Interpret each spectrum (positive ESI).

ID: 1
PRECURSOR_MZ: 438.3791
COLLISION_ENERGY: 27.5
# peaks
m/z 65.9179 intensité 22
m/z 65.9199 intensité 18
m/z 69.0707 intensité 4 C5H9+
m/z 71.0863 intensité 4
m/z 80.9486 intensité 8
m/z 85.1019 intensité 4 C6H13+
m/z 89.0604 intensité 83
m/z 90.9772 intensité 10
m/z 97.0065 intensité 12
m/z 107.9673 intensité 8
m/z 133.0862 intensité 100
m/z 149.1176 intensité 12 C7H17O3+
m/z 151.0970 intensité 8 C6H15O4+
m/z 158.9646 intensité 6
m/z 177.1127 intensité 13
m/z 195.1231 intensité 11 C8H19O5+
m/z 216.9231 intensité 7
m/z 239.1491 intensité 63 C10H23O6+
m/z 306.3686 intensité 4
m/z 402.9421 intensité 3
END
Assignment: Ion C23H52NO6+, likely [M+NH4]+ of C23H48O6; structure open. Likely class: Organooxygen compounds. Confidence 0.86. Retention 19.1 min.
Chance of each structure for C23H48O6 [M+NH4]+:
2-[2-[2-[2-(2-tridecoxyethoxy)ethoxy]ethoxy]ethoxy]ethanol, CCCCCCCCCCCCCOCCOCCOCCOCCOCCO (13%)
CCCCCCCCCCCC(C)OCCOCCOCCOCCOCCO (in silico) (8%)
CCCCCCCC(CCCCC)OCCOCCOCCOCCOCCO (3%)
not listed (76%)

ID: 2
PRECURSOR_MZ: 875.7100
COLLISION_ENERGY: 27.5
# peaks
m/z 67.0551 intensité 6 C5H7+
m/z 69.0707 intensité 6 C5H9+
m/z 81.0706 intensité 12 C6H9+
m/z 83.0863 intensité 5 C6H11+
m/z 95.0861 intensité 12 C7H11+
m/z 97.0074 intensité 11
m/z 97.1019 intensité 5 C7H13+
m/z 109.1017 intensité 7 C8H13+
m/z 121.1015 intensité 6 C9H13+
m/z 123.1173 intensité 4 C9H15+
m/z 135.1170 intensité 6 C10H15+
m/z 311.2574 intensité 5 C17H36NaO3+
m/z 327.2299 intensité 5 C20H32NaO2+
m/z 549.4880 intensité 13
m/z 571.4701 intensité 11 C35H64NaO4+
m/z 576.5048 intensité 4
m/z 577.5110 intensité 5
m/z 597.4892 intensité 6
m/z 604.5291 intensité 5
m/z 619.4712 intensité 21 C39H64NaO4+
m/z 621.4865 intensité 11 C39H66NaO4+
m/z 875.7112 intensité 100 precursor
END
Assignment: Ion C55H96NaO6+, likely [M+Na]+ of C55H96O6; structure open. Likely class: Glycerolipids. This scan alone may not settle the call. Confidence 0.83. The spectrum may be mixed. Retention 19.2 min.

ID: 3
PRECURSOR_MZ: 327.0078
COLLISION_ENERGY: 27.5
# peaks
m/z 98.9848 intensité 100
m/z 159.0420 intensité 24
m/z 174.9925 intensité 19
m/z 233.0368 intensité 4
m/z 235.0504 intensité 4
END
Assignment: Tentative composition C9H19Cl3O4P+. Retention 19.3 min.

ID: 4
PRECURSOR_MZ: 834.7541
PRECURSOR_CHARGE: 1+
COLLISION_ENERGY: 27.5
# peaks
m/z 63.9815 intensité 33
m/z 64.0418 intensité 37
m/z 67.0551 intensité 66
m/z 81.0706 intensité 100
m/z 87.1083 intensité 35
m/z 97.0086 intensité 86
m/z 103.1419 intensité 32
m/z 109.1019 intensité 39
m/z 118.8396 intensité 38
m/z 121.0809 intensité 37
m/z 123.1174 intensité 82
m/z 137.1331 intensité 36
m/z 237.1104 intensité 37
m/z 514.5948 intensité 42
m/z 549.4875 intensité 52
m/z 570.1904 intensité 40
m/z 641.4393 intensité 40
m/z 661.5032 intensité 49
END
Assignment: Tentative composition C52H100NO6+. Retention 19.2 min.

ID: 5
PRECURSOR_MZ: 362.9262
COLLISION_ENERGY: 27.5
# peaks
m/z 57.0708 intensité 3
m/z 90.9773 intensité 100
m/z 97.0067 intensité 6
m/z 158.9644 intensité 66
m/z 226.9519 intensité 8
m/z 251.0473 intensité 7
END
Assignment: Likely salt cluster ion: C5H5O10Na6+. Confidence 0.94. Retention 19.2 min.

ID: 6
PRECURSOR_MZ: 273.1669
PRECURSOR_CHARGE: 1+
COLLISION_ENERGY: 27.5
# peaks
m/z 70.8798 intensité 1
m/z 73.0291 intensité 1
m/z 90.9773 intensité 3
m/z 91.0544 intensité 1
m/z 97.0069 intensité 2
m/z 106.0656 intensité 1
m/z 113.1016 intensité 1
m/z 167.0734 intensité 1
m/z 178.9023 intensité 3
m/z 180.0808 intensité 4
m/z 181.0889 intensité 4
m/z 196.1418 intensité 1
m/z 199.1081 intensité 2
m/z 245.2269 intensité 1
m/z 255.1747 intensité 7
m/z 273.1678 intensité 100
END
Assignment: The ion is C12H26NaO5+. Another ion of the same compound would help confirm this. Retention 19.2 min.

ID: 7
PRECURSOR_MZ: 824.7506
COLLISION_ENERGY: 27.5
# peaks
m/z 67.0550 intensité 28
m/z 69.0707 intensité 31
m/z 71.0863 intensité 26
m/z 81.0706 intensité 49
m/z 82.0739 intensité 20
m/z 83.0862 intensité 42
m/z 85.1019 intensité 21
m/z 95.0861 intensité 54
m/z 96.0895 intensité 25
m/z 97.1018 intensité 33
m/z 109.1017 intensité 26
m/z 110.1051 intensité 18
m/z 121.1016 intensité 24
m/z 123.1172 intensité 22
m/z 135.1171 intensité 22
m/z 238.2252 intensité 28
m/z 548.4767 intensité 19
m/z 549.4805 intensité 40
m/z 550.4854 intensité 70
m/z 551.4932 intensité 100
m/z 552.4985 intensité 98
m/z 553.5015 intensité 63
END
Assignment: By mass alone: 135.1171 C10H15+, 123.1172 C9H15+, 121.1016 C9H13+, 109.1017 C8H13+, 97.1018 C7H13+, 95.0861 C7H11+, 85.1019 C6H13+, 83.0862 C6H11+, 81.0706 C6H9+, 71.0863 C5H11+, 69.0707 C5H9+, 67.0550 C5H7+. Retention 19.2 min.

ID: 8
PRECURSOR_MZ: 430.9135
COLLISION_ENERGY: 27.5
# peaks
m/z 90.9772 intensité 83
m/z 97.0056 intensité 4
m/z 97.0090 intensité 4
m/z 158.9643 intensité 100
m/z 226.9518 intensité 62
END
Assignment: Likely salt cluster ion: C6H6O12Na7+. Confidence 0.84. Retention 19.2 min.

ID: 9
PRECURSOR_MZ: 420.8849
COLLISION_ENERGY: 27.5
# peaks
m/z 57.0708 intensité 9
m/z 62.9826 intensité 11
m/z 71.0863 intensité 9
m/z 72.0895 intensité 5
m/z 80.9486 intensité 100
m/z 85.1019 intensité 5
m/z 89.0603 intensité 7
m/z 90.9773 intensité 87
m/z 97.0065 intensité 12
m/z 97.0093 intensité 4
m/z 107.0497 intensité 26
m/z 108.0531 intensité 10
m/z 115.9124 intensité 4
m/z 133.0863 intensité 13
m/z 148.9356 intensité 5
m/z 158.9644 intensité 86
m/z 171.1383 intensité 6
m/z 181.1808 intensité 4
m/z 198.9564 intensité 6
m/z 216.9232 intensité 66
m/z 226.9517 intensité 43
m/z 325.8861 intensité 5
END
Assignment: Reads as inorganic or metal-containing ion. Confidence 0.80. Retention 19.2 min.

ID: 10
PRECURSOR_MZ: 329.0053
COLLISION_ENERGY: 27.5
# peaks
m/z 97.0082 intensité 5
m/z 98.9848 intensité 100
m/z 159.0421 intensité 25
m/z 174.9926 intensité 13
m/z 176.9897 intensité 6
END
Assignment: Tentative composition C9H19Cl3O4P+. The selected precursor is its M+2 isotope peak. Retention 19.3 min.

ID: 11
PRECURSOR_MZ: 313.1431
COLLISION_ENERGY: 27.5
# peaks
m/z 57.0708 intensité 4
m/z 59.0500 intensité 4
m/z 91.0549 intensité 100 C7H7+
m/z 97.0070 intensité 5
m/z 149.0236 intensité 32 C8H5O3+
m/z 159.0208 intensité 15
m/z 191.0708 intensité 5 C11H11O3+
m/z 209.0813 intensité 8 C11H13O4+
m/z 215.0834 intensité 11
m/z 275.1411 intensité 5
END
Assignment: [M+H]+ of C19H20O4; probably Benzyl butyl phthalate, CCCCOC(=O)c1ccccc1C(=O)OCc1ccccc1 or a near isomer. Likely class: Benzene and substituted derivatives. Confidence 0.83. Retention 19.3 min.
Chance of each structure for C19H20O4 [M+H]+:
Benzyl butyl phthalate, CCCCOC(=O)c1ccccc1C(=O)OCc1ccccc1 (83%)
not listed (17%)

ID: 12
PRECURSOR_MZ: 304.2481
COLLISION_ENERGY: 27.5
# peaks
m/z 69.0707 intensité 22 C5H9+
m/z 97.0056 intensité 4
m/z 97.0089 intensité 4
m/z 111.1174 intensité 100 C8H15+
m/z 113.0602 intensité 4
m/z 199.1696 intensité 9 C12H23O2+
m/z 212.2379 intensité 3
END
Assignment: [M+NH4]+ of C16H30O4, probably 2,2,4-Trimethyl-1,3-pentadienol diisobutyrate, CC(C)C(=O)OCC(C)(C)C(OC(=O)C(C)C)C(C)C. Likely class: Carboxylic acids and derivatives. Confidence 0.87. Retention 19.2 min.
Chance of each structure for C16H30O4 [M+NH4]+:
2,2,4-Trimethyl-1,3-pentadienol diisobutyrate, CC(C)C(=O)OCC(C)(C)C(OC(=O)C(C)C)C(C)C (87%)
(3-butanoyloxy-2,2,4-trimethylpentyl) butanoate, CCCC(=O)OCC(C)(C)C(OC(=O)CCC)C(C)C (4%)
not listed (9%)

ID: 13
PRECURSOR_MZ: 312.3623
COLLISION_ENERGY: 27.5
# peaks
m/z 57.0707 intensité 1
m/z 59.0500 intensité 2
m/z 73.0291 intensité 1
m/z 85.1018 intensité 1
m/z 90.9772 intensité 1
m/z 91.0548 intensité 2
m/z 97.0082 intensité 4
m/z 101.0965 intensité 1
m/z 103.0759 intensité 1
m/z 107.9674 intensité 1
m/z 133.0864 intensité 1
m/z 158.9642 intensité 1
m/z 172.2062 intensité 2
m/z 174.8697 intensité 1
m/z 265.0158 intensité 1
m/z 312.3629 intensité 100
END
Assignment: Tentative composition C21H46N+. This scan alone may not settle the call. Retention 19.3 min.

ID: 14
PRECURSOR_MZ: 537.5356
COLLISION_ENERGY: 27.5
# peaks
m/z 167.0557 intensité 3
m/z 281.2957 intensité 29 C18H37N2+
m/z 282.2796 intensité 100 C18H36NO+
m/z 299.0620 intensité 7
m/z 299.3061 intensité 32 C18H39N2O+
m/z 300.0619 intensité 8
END
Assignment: [M+H]+ of C34H68N2O2; probably N-[2-(hexadecanoylamino)ethyl]hexadecanamide, CCCCCCCCCCCCCCCC(=O)NCCNC(=O)CCCCCCCCCCCCCCC or a near isomer. Likely class: Fatty Acyls. Confidence 0.73. Retention 19.2 min.
Chance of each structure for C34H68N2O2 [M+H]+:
N-[2-(hexadecanoylamino)ethyl]hexadecanamide, CCCCCCCCCCCCCCCC(=O)NCCNC(=O)CCCCCCCCCCCCCCC (73%)
2-hexyl-N-[2-(2-hexyldecanoylamino)ethyl]decanamide, CCCCCCCCC(CCCCCC)C(=O)NCCNC(=O)C(CCCCCC)CCCCCCCC (4%)
not listed (23%)

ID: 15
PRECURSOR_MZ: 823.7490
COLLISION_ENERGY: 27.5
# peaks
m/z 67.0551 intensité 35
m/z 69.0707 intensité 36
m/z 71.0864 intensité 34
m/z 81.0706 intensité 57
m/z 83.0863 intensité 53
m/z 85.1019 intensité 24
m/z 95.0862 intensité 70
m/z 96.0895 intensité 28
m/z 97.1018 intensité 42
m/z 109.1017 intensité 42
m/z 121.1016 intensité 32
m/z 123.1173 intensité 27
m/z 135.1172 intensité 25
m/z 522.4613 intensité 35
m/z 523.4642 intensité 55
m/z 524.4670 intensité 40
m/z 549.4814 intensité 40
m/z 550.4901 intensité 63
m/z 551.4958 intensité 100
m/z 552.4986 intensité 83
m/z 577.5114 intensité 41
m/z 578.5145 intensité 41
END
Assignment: The ion is C50H99N2O6+. Another ion of the same compound would help confirm this. Retention 19.2 min.

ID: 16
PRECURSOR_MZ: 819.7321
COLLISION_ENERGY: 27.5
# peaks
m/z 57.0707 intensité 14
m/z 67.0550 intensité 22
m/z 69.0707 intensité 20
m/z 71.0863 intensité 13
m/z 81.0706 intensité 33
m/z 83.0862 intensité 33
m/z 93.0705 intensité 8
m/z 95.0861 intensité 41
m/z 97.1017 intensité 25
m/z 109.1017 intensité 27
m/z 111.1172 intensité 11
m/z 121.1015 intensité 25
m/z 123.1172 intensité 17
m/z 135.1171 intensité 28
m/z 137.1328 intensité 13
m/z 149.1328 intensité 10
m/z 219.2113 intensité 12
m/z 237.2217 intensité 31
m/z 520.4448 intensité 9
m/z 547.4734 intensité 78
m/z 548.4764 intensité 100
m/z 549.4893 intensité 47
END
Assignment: By mass alone: 149.1328 C11H17+, 137.1328 C10H17+, 135.1171 C10H15+, 123.1172 C9H15+, 121.1015 C9H13+, 111.1172 C8H15+, 109.1017 C8H13+, 97.1017 C7H13+, 95.0861 C7H11+, 93.0705 C7H9+, 83.0862 C6H11+, 81.0706 C6H9+, 71.0863 C5H11+, 69.0707 C5H9+, 67.0550 C5H7+. Retention 19.3 min.

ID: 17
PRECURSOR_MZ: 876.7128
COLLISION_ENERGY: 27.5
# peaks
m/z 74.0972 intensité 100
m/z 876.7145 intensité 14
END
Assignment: Tentative composition C55H96NaO6+. The selected precursor is its M+1 isotope peak. The spectrum may be mixed. Retention 19.2 min.

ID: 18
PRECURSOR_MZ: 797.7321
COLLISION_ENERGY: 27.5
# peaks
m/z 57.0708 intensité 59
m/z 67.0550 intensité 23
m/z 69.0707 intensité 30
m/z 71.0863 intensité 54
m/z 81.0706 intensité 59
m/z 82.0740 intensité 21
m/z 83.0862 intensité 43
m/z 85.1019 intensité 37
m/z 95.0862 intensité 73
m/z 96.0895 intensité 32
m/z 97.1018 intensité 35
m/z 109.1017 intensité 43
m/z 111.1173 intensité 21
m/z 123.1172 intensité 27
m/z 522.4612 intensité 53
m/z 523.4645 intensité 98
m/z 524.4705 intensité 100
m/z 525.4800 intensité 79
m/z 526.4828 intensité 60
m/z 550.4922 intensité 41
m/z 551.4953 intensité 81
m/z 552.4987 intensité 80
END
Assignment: Tentative composition C48H97N2O6+. Another ion of the same compound would help confirm this. Retention 19.3 min.

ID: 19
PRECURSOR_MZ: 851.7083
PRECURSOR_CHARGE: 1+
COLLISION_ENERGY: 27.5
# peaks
m/z 67.0550 intensité 3 C5H7+
m/z 69.0707 intensité 4 C5H9+
m/z 81.0706 intensité 5 C6H9+
m/z 83.0862 intensité 5 C6H11+
m/z 93.0705 intensité 1 C7H9+
m/z 95.0861 intensité 6 C7H11+
m/z 97.1018 intensité 4 C7H13+
m/z 109.1017 intensité 4 C8H13+
m/z 111.1173 intensité 2 C8H15+
m/z 121.1015 intensité 5 C9H13+
m/z 123.1173 intensité 3 C9H15+
m/z 135.1171 intensité 4 C10H15+
m/z 137.1327 intensité 2 C10H17+
m/z 149.1328 intensité 2 C11H17+
m/z 219.2112 intensité 2 C16H27+
m/z 237.2217 intensité 5 C16H29O+
m/z 265.2533 intensité 2 C18H33O+
m/z 547.4733 intensité 14
m/z 569.4552 intensité 16 C35H62NaO4+
m/z 575.5045 intensité 22
m/z 597.4865 intensité 29 C37H66NaO4+
m/z 851.7111 intensité 100 precursor
END
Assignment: Ion C53H96NaO6+, likely [M+Na]+ of C53H96O6; structure open. Likely class: Glycerolipids. Confidence 0.89. Retention 19.2 min.

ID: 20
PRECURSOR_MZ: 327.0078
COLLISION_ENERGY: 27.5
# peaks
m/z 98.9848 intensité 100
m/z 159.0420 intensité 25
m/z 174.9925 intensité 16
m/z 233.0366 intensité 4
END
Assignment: Tentative composition C9H19Cl3O4P+. Retention 19.1 min.

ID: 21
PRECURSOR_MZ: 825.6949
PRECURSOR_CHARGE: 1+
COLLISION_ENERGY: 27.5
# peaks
m/z 67.0546 intensité 3 C5H7+
m/z 69.0703 intensité 3 C5H9+
m/z 71.0859 intensité 3 C5H11+
m/z 81.0701 intensité 6 C6H9+
m/z 83.0862 intensité 5 C6H11+
m/z 95.0861 intensité 7 C7H11+
m/z 97.1017 intensité 4 C7H13+
m/z 109.1016 intensité 4 C8H13+
m/z 111.1172 intensité 2 C8H15+
m/z 121.1015 intensité 4 C9H13+
m/z 123.1172 intensité 3 C9H15+
m/z 135.1171 intensité 4 C10H15+
m/z 237.2216 intensité 4 C16H29O+
m/z 521.4575 intensité 4
m/z 543.4394 intensité 5 C33H60NaO4+
m/z 547.4731 intensité 12
m/z 549.4887 intensité 23
m/z 569.4550 intensité 14 C35H62NaO4+
m/z 571.4707 intensité 24 C35H64NaO4+
m/z 575.5045 intensité 4
m/z 597.4864 intensité 4 C37H66NaO4+
m/z 825.6957 intensité 100 precursor
END
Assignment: Tentative composition C51H94NaO6+. Retention 19.2 min.

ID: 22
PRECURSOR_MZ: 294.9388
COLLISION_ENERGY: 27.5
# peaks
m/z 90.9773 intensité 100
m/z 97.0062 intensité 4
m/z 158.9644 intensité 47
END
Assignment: Reads as inorganic or metal-containing ion. Confidence 0.80. Retention 19.2 min.

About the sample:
Source: Homo sapiens
Mass spectrometer: Thermo Q Exactive Orbitrap
Preparation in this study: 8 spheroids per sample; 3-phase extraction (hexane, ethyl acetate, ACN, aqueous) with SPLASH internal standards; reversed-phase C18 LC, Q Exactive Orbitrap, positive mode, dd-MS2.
Sample metadata: strain: TERT-hWA; extract: hexane phase; method: hexane phase; reversed phase C18; positive mode; time: day 19; material: Adipocyte spheroids; treatment: adipogenic differentiation cocktail
Data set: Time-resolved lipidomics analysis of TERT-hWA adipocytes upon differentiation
